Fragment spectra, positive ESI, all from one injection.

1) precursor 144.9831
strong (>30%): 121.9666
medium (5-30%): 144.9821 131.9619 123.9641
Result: Best ion formula, uncertain: C5H2N2NaS+. This scan alone may not settle the call. Some main peaks are unassigned, so the spectrum may be mixed. Retention time: 10.3 min.

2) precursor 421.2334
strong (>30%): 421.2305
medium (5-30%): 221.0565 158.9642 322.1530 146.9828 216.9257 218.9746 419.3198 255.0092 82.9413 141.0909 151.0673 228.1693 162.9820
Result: Best ion formula, uncertain: C18H39NaO7P+. Retention time: 10.5 min.

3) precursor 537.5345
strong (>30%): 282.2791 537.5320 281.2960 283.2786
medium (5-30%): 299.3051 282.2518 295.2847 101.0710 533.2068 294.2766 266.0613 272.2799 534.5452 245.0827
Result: [M+H]+ of C34H68N2O2; a weak lead is N-[2-(hexadecanoylamino)ethyl]hexadecanamide, CCCCCCCCCCCCCCCC(=O)NCCNC(=O)CCCCCCCCCCCCCCC or something close to it. Likely class: Fatty Acyls. (p = 0.61). Retention time: 10.4 min.
Chance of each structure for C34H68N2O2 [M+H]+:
- 0.61 N-[2-(hexadecanoylamino)ethyl]hexadecanamide, CCCCCCCCCCCCCCCC(=O)NCCNC(=O)CCCCCCCCCCCCCCC
- 0.39 something else

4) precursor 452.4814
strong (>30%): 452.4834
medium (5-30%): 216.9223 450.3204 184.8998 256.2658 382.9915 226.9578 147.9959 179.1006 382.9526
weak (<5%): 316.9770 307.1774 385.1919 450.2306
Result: Best ion formula, uncertain: C30H62NO+. This scan alone may not settle the call. Retention time: 10.4 min.

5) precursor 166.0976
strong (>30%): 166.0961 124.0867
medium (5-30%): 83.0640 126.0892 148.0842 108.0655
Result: Mass differences fit C2H2O to 124.0867. C8H12N3O+; most likely C8H11N3O as [M+H]+. No structure assigned. This scan alone may not settle the call. (p = 0.74). Retention time: 10.5 min.

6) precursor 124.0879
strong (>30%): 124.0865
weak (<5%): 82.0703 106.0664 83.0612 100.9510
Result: Best ion formula, uncertain: C6H10N3+. This scan alone may not settle the call. Retention time: 10.4 min.

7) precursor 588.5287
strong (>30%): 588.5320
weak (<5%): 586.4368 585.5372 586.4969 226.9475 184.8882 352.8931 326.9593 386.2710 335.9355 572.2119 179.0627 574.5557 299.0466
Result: Best ion formula, uncertain: C38H70NO3+. This scan alone may not settle the call. Retention time: 10.4 min.

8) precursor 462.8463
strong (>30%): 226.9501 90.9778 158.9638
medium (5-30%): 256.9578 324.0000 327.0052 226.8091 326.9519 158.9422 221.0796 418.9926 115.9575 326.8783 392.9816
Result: Reads as inorganic or metal-containing ion. This scan alone may not settle the call. (p = 0.70). Retention time: 10.3 min.

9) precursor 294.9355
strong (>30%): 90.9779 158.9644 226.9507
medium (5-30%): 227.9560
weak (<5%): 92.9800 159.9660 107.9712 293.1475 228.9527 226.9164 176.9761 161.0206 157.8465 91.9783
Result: Reads as inorganic or metal-containing ion. (p = 0.80). Retention time: 10.3 min.

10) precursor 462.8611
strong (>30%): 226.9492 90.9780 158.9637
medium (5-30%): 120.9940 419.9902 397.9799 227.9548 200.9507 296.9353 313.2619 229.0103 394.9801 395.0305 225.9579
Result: Reads as inorganic or metal-containing ion. (p = 0.80). Retention time: 10.3 min.

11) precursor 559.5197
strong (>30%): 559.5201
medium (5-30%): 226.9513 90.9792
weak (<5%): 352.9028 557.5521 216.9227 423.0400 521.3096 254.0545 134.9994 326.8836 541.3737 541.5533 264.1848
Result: Best ion formula, uncertain: C34H68N2NaO2+. This ion alone may not settle the call. Retention time: 10.3 min.

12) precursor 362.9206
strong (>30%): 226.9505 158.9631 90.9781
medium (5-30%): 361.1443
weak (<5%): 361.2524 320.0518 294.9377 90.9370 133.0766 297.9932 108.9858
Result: Reads as inorganic or metal-containing ion. (p = 0.80). Retention time: 10.5 min.

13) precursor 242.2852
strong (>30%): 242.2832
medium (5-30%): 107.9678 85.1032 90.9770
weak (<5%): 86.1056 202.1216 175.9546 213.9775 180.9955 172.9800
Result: Composition C16H36N+; not identified further. This scan alone may not settle the call. Retention time: 10.5 min.

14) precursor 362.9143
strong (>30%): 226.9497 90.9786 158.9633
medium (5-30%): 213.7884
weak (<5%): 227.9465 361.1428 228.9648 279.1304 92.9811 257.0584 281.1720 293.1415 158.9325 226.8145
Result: Reads as inorganic or metal-containing ion. (p = 0.80). Retention time: 10.3 min.

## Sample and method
Organism: Homo sapiens
Mass spectrometer: impact
Study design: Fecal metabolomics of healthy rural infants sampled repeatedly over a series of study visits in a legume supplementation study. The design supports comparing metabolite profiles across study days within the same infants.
Time: day 6
Clinical group: healthy
Material: feces
Method: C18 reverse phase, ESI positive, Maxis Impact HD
Extract: ethanol-water (9:1)
Dataset: Malawi Legume Study
MassIVE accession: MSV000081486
